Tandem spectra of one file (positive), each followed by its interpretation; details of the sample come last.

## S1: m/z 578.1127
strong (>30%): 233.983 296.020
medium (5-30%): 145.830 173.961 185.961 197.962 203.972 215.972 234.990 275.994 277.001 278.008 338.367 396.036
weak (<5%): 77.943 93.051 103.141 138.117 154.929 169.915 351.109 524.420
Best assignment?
Ranked ion formulas (unconfirmed): C29H24NO10S+ (74% of fragment height). tR 0.7 min.

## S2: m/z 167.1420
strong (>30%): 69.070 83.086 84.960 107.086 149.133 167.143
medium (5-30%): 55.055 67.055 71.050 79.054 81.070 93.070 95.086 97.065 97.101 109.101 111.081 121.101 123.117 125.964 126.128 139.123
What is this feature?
Mass differences fit H2O to 149.133, C2H6O to 121.101, C4H8 to 111.081. By mass alone: 149.133 C11H17+, 139.123 C8H15N2+, 126.128 C8H16N+, 123.117 C9H15+, 121.101 C9H13+, 111.081 C7H11O+, 109.101 C8H13+, 107.086 C8H11+, 97.101 C7H13+, 97.065 C6H9O+, 95.086 C7H11+, 93.070 C7H9+, 83.086 C6H11+, 81.070 C6H9+, 79.054 C6H7+, 71.050 C4H7O+, 69.070 C5H9+, 67.055 C5H7+, 55.055 C4H7+. tR 7.8 min.

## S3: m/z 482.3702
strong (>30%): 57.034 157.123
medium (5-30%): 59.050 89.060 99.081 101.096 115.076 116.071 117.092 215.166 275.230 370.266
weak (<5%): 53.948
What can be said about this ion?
Ion C24H52NO8+, likely [M+NH4]+ of C24H48O8; structure open. tR 8.7 min.
Assigned peaks: 57.034 C3H5O+ | 59.050 C3H7O+ | 89.060 C4H9O2+ | 99.081 C6H11O+ | 101.096 C6H13O+ | 115.076 C6H11O2+ | 117.092 C6H13O2+ | 157.123 C9H17O2+
Structure candidates for C24H48O8 [M+NH4]+, most likely first: C=CCOCC(C)OCC(C)OCC(C)OCC(C)OCC(C)OCC(C)OCC(C)O (in silico) (0.22) | none of these (0.78)

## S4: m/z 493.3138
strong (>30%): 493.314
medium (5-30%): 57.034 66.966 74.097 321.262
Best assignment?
Ion formula C26H46NaO7+; adduct and structure open. Another ion of the same compound would help confirm this. tR 11.1 min.

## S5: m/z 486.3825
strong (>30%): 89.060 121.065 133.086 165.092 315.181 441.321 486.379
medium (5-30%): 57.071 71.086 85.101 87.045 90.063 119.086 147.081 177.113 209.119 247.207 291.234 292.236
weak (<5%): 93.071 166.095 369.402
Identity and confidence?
By mass alone: 165.092 C10H13O2+, 133.086 C6H13O3+, 121.065 C8H9O+, 119.086 C9H11+, 89.060 C4H9O2+, 87.045 C4H7O2+, 85.101 C6H13+, 71.086 C5H11+. tR 11.4 min.

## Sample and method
MS platform: Q Exactive
Method: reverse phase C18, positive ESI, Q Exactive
Material: Burger
Extract: methanol-water 1:1
Data set: Burger ingredients common human diet
